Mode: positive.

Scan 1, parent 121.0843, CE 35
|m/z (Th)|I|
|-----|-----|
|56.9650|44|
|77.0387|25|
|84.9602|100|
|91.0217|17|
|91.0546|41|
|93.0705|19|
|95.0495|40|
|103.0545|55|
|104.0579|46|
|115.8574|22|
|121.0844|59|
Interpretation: The ion is C8H10N+. What was isolated is the M+1 isotope of that ion. The spectrum may be mixed. Retention time: 4.5 min.

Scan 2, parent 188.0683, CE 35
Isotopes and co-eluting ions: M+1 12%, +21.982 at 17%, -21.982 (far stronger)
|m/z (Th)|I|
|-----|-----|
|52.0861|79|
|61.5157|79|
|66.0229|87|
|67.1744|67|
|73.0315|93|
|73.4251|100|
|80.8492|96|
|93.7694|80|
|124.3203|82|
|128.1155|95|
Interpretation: The ion is C9H11NNaO2+. Another ion of the same compound would help confirm this. Much of the strong signal is not assigned to this ion. Retention time: 4.5 min.

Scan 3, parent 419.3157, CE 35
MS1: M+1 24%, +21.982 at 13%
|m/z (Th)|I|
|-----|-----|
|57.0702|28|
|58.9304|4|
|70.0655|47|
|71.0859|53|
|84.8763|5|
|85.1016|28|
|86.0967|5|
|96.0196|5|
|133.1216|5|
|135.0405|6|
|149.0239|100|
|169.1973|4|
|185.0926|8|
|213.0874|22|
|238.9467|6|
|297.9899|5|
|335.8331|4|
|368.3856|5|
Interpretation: Small ions: 86.0967 C5H12N+, 85.1016 C6H13+, 71.0859 C5H11+, 70.0655 C4H8N+, 57.0702 C4H9+. Often a marker: 70.0655 (proline immonium); isomers are possible. No confident formula. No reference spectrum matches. Retention time: 4.5 min.

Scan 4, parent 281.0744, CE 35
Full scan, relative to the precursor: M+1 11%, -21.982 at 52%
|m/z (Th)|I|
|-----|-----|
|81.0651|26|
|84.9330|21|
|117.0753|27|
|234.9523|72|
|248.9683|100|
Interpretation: The ion is C10H14N2NaO6+. Another ion of the same compound would help confirm this. Much of the strong signal is not assigned to this ion. Retention time: 4.5 min.

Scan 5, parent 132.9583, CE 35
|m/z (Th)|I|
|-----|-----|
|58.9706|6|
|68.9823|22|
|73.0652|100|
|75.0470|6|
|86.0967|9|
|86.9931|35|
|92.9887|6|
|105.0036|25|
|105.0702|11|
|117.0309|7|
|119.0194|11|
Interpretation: No confident formula. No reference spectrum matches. The spectrum may be mixed. Retention time: 4.5 min.

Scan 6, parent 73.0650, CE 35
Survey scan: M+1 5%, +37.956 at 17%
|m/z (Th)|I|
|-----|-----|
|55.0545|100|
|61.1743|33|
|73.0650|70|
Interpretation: The ion is C4H9O+. This scan alone may not settle the call. Estimated probability 0.97. Retention time: 4.5 min.
Fragment ions: 73.0650: C4H9O+ precursor | 55.0545: C4H7+ (H2O lost)
Chance of each structure for C4H8O [M+H]+: 13% 2-methylpropanal, CC(C)C=O | 7% Butanone, CCC(C)=O | 80% none of these

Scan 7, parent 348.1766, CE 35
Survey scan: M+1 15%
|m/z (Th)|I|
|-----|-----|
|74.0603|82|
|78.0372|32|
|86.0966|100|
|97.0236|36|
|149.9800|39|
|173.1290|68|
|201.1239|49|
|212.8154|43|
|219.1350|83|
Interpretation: Tentative composition C14H26N3O7+. Estimated probability 0.67. Retention time: 4.5 min.
Fragment ions: 219.1350: C9H19N2O4+ (C5H7NO3 lost) | 201.1239: C9H17N2O3+ (C5H9NO4 lost) | 173.1290: C8H17N2O2+ (C6H9NO5 lost) | 86.0966: C5H12N+ | 74.0603: C3H8NO+
Chance of each structure for C14H25N3O7 [M+H]+: 6% Ser-Leu-Glu, CC(C)CC(NC(=O)C(N)CO)C(=O)NC(CCC(=O)O)C(=O)O | 5% Ser-Ile-Glu, CCC(C)C(NC(=O)C(N)CO)C(=O)NC(CCC(=O)O)C(=O)O | 3% CC(C)CC(NC(=O)C(CO)NC(=O)C(NC=O)C(C)O)C(=O)O (in silico) | 86% none of these

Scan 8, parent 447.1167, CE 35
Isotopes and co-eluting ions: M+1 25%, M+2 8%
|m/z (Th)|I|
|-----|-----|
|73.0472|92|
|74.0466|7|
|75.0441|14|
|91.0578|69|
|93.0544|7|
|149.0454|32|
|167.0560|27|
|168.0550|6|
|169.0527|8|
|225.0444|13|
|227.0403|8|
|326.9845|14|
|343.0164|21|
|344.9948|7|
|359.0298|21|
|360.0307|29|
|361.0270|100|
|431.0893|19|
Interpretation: Small ions: 149.0454 C5H9O5+, 75.0441 C3H7O2+. No confident formula. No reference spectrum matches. Retention time: 4.5 min.

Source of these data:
Organism: Vibrio cholerae
MS platform: Thermo Fusion Orbitrap
Method: rp pos
Strain: N16961 background
Material: bacterial cells
Sample: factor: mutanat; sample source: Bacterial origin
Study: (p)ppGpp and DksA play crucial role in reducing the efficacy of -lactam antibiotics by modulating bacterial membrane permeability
